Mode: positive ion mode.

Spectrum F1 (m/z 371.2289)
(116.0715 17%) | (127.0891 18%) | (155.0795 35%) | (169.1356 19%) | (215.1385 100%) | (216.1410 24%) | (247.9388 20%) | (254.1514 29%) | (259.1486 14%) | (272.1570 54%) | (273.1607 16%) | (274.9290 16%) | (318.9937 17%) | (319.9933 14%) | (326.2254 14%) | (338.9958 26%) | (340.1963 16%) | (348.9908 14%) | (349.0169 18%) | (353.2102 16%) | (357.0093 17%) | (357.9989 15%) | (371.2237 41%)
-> Composition C17H31N4O5+; not identified further. A better scan would help confirm this. Retention 2.2 min.

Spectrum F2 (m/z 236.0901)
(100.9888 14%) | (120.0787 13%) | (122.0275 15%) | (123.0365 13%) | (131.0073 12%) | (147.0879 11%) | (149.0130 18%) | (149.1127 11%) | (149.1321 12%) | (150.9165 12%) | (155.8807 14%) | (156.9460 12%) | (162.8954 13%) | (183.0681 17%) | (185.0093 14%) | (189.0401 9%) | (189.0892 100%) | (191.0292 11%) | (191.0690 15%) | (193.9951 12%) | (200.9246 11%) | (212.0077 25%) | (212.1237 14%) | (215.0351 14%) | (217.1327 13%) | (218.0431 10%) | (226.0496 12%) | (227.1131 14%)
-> Precursor loses CH3NO to 191.0690, C2H7N to 191.0292. Retention 4.8 min.

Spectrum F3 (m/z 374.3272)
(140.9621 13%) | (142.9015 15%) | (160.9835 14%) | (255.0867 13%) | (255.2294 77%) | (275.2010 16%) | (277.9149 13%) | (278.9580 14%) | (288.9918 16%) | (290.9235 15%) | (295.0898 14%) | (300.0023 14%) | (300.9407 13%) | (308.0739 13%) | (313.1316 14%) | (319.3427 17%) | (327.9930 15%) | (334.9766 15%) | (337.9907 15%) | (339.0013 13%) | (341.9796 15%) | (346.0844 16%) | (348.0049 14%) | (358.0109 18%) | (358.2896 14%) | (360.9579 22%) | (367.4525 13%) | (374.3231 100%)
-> Best ion formula, uncertain: C21H44NO4+. Much of the strong signal is not assigned to this ion. Retention 8.6 min.

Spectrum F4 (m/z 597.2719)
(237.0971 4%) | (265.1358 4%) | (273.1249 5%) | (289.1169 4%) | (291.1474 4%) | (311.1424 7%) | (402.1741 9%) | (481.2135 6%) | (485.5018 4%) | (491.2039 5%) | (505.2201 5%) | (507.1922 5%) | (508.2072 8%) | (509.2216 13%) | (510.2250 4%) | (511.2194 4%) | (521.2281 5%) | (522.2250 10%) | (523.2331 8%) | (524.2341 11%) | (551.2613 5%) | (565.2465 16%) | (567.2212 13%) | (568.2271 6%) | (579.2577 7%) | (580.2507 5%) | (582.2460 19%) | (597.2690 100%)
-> Precursor loses H2O to 579.2577, CH4O to 565.2465, CH2O2 to 551.2613. Formula candidates: C32H42N2O7P+ (100% of fragment height). Retention 8.8 min.

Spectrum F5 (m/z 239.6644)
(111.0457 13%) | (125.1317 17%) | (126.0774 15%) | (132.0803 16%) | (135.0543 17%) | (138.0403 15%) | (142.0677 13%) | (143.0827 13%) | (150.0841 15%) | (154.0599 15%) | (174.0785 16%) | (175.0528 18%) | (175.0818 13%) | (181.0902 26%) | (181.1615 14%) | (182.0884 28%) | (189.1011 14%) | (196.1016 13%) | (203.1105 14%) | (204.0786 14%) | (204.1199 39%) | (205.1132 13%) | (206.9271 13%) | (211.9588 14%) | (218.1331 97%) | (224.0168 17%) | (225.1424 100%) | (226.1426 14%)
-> Unknown. Retention 10.1 min.

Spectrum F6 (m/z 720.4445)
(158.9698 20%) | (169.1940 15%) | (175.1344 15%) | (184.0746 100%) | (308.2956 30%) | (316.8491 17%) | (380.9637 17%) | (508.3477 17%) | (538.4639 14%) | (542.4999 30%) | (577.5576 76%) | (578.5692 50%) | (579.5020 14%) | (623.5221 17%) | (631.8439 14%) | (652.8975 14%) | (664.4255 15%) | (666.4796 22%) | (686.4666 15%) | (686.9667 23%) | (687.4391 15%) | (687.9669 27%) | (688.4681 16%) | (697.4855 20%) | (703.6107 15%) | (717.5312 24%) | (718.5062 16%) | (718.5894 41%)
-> Tentatively the lipid PC 28:3;O3 (C36H66NO11P, [M+H]+). Much of the strong signal is not assigned to this ion. Retention 12.9 min.

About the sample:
Species: Streptococcus sp. C150
MS platform: maXis
Preparation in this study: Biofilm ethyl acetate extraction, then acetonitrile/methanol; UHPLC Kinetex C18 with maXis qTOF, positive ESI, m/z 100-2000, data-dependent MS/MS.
Material: biofilm extract
Project: LCMS data from oral isolates during in vitro metabolism of sugar and lactate
Tags: oral bacteria
